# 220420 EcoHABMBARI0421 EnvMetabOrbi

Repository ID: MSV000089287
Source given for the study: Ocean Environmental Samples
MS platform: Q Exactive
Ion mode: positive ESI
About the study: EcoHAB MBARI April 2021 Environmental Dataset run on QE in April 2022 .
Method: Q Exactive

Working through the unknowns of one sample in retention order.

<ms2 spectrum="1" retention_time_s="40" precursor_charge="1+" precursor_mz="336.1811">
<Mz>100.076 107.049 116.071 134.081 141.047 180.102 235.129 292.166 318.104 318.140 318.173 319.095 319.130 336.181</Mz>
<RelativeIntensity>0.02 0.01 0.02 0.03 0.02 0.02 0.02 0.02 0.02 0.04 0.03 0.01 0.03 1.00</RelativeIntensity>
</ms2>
Tentative composition C18H26NO5+.

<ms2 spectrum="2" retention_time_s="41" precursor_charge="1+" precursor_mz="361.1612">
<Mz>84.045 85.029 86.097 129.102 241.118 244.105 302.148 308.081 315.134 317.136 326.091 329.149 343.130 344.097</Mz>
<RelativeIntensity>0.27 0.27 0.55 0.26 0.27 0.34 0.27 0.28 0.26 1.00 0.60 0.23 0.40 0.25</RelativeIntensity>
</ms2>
C15H25N2O8+; most likely C15H24N2O8 as [M+H]+. No structure assigned. This scan alone may not settle the call.
Annotated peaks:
84.045 = C4H6NO+
85.029 = C4H5O2+
86.097 = C5H12N+
129.102 = C6H13N2O+
241.118 = C11H17N2O4+
244.105 = C10H16N2O5+•
302.148 = C13H22N2O6+•
Possible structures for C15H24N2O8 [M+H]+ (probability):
COC1=C(NC(C(=O)O)C(C)O)CC(O)(CO)CC1=NC=C(O)CO (in silico), p=0.12
COC1=C(NCC(C)=O)CC(O)(CO)C(O)C1=NC(C(=O)O)C(C)O, p=0.05
something else, p=0.83

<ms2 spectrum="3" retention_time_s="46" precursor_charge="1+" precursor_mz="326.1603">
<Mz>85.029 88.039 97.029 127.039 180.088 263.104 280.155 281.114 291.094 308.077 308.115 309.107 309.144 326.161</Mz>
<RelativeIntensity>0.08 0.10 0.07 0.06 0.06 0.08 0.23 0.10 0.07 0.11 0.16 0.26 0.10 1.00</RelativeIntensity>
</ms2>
Composition C16H24NO6+; not identified further.
Annotated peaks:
85.029 = C4H5O2+
88.039 = C3H6NO2+
97.029 = C5H5O2+
127.039 = C6H7O3+
180.088 = C6H14NO5+
280.155 = C15H22NO4+
326.161 = precursor

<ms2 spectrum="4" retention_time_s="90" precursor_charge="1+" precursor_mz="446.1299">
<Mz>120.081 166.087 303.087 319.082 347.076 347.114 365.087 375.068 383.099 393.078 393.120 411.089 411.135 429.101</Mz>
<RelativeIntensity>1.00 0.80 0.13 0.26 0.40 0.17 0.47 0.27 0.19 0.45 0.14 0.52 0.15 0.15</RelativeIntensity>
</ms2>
Tentative composition C18H24NO12+.
Annotated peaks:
166.087 = C9H12NO2+
303.087 = C16H15O6+
319.082 = C16H15O7+
347.076 = C17H15O8+
365.087 = C17H17O9+

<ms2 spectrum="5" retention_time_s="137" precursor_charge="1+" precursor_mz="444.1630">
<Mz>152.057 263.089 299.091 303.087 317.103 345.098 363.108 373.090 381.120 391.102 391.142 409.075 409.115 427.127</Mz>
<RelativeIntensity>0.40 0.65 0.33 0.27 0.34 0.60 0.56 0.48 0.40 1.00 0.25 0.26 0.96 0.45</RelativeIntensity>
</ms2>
Unassigned.

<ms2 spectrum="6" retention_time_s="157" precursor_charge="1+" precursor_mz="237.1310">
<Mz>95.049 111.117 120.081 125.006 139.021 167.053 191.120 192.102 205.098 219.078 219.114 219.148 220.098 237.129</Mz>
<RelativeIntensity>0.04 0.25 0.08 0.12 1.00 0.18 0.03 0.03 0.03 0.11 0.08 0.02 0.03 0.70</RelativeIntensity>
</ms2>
By mass alone: 111.117 C8H15+. Ranked ion formulas (unconfirmed): C14H21OS+ (49% of fragment height).

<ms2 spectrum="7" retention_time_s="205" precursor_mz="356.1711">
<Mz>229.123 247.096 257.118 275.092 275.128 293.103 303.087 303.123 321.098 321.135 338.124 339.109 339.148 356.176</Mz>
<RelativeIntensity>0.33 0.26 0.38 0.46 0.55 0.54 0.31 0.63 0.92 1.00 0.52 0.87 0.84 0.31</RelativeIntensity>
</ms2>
Composition C17H26NO7+; not identified further.

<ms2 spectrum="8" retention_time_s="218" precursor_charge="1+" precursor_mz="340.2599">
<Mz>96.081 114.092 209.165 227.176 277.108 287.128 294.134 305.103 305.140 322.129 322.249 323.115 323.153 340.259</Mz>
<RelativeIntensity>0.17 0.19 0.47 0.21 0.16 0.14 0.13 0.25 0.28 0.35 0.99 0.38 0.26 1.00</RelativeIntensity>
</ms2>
Tentative composition C18H34N3O3+. The call may need more than this one scan.

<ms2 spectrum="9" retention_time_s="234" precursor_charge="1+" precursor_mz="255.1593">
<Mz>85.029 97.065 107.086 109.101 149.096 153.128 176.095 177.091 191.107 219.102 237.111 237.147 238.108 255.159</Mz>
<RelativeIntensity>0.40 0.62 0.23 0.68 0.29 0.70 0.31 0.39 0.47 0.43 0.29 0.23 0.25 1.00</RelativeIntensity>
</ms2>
C14H23O4+; most likely C14H22O4 as [M+H]+. No structure assigned.
Annotated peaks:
85.029 = C4H5O2+
97.065 = C6H9O+
107.086 = C8H11+
109.101 = C8H13+
149.096 = C10H13O+
153.128 = C10H17O+
177.091 = C11H13O2+
191.107 = C12H15O2+
255.159 = precursor

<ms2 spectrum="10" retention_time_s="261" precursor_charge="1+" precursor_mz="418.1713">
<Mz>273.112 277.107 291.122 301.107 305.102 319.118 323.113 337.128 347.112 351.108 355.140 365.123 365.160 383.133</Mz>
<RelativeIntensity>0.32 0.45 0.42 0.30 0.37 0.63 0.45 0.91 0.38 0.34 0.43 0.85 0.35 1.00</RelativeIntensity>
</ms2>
Composition C18H28NO10+; not identified further.
Annotated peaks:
273.112 = C16H17O4+
277.107 = C15H17O5+
291.122 = C16H19O5+
301.107 = C17H17O5+
305.102 = C16H17O6+
319.118 = C17H19O6+
323.113 = C16H19O7+
337.128 = C17H21O7+
351.108 = C17H19O8+
355.140 = C17H23O8+
365.123 = C18H21O8+

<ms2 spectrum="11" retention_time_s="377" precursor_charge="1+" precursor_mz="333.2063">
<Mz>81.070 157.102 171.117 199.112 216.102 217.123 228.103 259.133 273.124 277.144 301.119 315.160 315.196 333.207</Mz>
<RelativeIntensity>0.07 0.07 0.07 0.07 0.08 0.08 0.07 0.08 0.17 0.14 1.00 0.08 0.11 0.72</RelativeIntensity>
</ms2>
Tentative composition C20H29O4+.

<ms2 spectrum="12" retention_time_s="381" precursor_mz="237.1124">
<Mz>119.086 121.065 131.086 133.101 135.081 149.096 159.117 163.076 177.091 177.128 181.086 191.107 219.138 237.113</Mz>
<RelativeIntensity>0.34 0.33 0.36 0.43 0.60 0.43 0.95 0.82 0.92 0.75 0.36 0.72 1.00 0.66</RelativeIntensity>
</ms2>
Composition C13H17O4+; not identified further. This scan alone may not settle the call.
Annotated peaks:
119.086 = C9H11+
121.065 = C8H9O+
131.086 = C10H11+
133.101 = C10H13+
135.081 = C9H11O+
149.096 = C10H13O+
159.117 = C12H15+
163.076 = C10H11O2+
177.091 = C11H13O2+
181.086 = C10H13O3+
191.107 = C12H15O2+
237.113 = precursor

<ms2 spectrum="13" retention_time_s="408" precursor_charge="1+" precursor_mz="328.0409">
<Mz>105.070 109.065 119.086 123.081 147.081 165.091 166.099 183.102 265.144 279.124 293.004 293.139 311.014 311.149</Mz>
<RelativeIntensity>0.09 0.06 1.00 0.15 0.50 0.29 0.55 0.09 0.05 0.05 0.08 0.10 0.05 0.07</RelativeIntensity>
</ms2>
By mass alone: 123.081 C8H11O+, 119.086 C9H11+, 109.065 C7H9O+, 105.070 C8H9+. Ranked ion formulas (unconfirmed): C14H15ClNO4S+ (74% of fragment height).

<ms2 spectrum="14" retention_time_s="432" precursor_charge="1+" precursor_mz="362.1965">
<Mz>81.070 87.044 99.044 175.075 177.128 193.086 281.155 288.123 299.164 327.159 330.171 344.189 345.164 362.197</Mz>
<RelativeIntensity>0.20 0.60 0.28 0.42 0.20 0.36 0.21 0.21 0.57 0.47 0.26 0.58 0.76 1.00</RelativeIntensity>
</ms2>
Composition C20H28NO5+; not identified further.
Annotated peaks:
81.070 = C6H9+
87.044 = C4H7O2+
99.044 = C5H7O2+
175.075 = C11H11O2+
177.128 = C12H17O+
193.086 = C11H13O3+
281.155 = C19H21O2+
288.123 = C16H18NO4+
299.164 = C19H23O3+
327.159 = C20H23O4+
330.171 = C19H24NO4+
362.197 = precursor

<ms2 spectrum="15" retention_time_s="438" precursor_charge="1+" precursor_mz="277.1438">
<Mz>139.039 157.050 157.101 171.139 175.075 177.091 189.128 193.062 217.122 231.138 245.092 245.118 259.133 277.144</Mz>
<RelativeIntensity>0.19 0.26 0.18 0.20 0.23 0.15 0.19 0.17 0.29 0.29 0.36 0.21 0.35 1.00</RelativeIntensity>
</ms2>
Composition C16H21O4+; not identified further.
Annotated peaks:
139.039 = C7H7O3+
157.050 = C7H9O4+
157.101 = C12H13+
175.075 = C11H11O2+
177.091 = C11H13O2+
189.128 = C13H17O+
217.122 = C14H17O2+
231.138 = C15H19O2+
245.118 = C15H17O3+
259.133 = C16H19O3+
277.144 = precursor

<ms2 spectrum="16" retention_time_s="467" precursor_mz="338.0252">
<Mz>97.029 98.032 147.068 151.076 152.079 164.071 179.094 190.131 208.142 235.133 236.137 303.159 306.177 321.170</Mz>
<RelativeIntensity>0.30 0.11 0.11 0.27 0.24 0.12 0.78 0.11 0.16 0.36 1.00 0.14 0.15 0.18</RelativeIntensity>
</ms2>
By mass alone: 97.029 C5H5O2+.

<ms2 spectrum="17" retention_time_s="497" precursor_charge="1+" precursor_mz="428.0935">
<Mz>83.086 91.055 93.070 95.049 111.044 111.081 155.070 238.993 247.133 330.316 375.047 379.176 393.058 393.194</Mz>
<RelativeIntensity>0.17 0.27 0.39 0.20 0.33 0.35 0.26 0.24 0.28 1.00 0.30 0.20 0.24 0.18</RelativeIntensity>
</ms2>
By mass alone: 155.070 C8H11O3+, 111.081 C7H11O+, 111.044 C6H7O2+, 95.049 C6H7O+, 93.070 C7H9+, 91.055 C7H7+, 83.086 C6H11+.

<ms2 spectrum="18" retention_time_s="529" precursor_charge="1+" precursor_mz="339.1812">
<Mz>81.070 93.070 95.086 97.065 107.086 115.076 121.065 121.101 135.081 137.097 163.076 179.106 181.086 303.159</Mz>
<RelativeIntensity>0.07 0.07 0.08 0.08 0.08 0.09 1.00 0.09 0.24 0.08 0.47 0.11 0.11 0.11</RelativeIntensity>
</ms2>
Ranked ion formulas (unconfirmed): C18H27O6+ (92% of fragment height). The first would be C18H26O6 as [M+H]+. If C18H27O6+: peaks explained: 303.159 C18H23O4+, 181.086 C10H13O3+, 179.106 C11H15O2+, 163.076 C10H11O2+, 137.097 C9H13O+, 135.081 C9H11O+, 121.101 C9H13+, 121.065 C8H9O+, 115.076 C6H11O2+, 107.086 C8H11+, 97.065 C6H9O+, 95.086 C7H11+, 93.070 C7H9+, 81.070 C6H9+. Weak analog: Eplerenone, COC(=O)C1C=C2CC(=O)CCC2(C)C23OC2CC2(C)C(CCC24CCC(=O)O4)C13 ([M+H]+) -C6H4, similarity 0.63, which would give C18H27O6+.

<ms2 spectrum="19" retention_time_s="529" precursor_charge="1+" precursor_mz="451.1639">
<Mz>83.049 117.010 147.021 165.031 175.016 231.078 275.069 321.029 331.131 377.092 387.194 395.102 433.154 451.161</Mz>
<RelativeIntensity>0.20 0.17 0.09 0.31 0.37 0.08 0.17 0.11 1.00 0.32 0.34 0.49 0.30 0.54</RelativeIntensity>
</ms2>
Mass differences fit H2O to 433.154, C4H8 to 395.102. By mass alone: 83.049 C5H7O+.

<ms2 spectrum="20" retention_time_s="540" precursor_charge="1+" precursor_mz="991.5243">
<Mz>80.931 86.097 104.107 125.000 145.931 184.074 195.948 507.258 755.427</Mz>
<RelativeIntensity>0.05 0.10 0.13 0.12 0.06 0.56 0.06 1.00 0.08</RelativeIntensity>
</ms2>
By mass alone: 104.107 C5H14NO+, 86.097 C5H12N+.

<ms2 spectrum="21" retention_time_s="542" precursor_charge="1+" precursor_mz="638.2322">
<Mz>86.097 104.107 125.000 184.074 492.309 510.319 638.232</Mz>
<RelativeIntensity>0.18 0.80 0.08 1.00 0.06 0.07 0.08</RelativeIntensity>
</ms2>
By mass alone: 104.107 C5H14NO+, 86.097 C5H12N+.

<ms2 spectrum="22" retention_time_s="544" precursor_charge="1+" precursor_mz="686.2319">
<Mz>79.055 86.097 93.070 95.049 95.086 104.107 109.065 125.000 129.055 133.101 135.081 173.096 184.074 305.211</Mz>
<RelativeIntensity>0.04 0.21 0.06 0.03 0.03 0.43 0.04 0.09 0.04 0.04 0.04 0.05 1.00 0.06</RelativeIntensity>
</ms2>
By mass alone: 104.107 C5H14NO+, 93.070 C7H9+, 86.097 C5H12N+.

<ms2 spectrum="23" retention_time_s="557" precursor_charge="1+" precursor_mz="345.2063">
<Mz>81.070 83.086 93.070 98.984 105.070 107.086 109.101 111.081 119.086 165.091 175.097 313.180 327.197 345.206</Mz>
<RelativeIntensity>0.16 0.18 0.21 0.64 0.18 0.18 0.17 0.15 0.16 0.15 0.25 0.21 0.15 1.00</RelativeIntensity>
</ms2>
Composition C21H29O4+; not identified further.
Annotated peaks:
81.070 = C6H9+
83.086 = C6H11+
93.070 = C7H9+
105.070 = C8H9+
107.086 = C8H11+
109.101 = C8H13+
111.081 = C7H11O+
119.086 = C9H11+
165.091 = C10H13O2+
175.097 = C8H15O4+
313.180 = C20H25O3+
327.197 = C21H27O3+
345.206 = precursor
Possible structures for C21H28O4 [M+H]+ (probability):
Formebolone, CC12C=C(C=O)C(=O)C=C1CCC1C2C(O)CC2(C)C1CCC2(C)O, p=0.12
something else, p=0.88

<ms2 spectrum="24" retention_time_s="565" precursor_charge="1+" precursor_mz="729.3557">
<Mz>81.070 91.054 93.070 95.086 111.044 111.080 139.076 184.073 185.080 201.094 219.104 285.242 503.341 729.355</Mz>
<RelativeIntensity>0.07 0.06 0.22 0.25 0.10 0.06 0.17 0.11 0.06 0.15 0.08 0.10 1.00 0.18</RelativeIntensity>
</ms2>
By mass alone: 139.076 C8H11O2+, 111.080 C7H11O+, 111.044 C6H7O2+, 95.086 C7H11+, 93.070 C7H9+, 91.054 C7H7+, 81.070 C6H9+.

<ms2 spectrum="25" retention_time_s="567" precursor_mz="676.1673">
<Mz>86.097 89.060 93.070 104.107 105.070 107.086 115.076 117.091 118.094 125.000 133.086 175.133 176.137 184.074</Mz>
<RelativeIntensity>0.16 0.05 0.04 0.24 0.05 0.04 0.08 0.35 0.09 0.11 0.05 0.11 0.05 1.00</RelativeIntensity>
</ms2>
Ranked ion formulas (unconfirmed): C34H30NO14+ (83% of fragment height). If C34H30NO14+: main product ions: 133.086 C6H13O3+, 117.091 C6H13O2+, 115.076 C6H11O2+, 105.070 C8H9+, 104.107 C5H14NO+, 89.060 C4H9O2+, 86.097 C5H12N+.

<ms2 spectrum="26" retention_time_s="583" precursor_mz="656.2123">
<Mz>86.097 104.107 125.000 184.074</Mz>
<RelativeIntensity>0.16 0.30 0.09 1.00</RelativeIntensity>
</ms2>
By mass alone: 104.107 C5H14NO+, 86.097 C5H12N+.

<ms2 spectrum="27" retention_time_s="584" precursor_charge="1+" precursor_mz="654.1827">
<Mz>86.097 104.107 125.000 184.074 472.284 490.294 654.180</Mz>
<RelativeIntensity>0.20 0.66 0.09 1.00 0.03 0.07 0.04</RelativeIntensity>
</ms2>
By mass alone: 104.107 C5H14NO+, 86.097 C5H12N+.

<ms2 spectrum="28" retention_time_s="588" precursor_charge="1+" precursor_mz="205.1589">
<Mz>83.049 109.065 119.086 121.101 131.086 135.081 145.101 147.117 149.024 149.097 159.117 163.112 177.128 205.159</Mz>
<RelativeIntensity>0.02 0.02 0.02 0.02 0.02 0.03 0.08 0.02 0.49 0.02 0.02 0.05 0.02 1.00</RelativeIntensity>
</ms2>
Composition C14H21O+; not identified further.

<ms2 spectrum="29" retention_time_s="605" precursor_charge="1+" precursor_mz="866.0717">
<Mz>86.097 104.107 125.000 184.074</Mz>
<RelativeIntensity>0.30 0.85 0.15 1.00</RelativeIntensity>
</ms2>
By mass alone: 104.107 C5H14NO+, 86.097 C5H12N+.
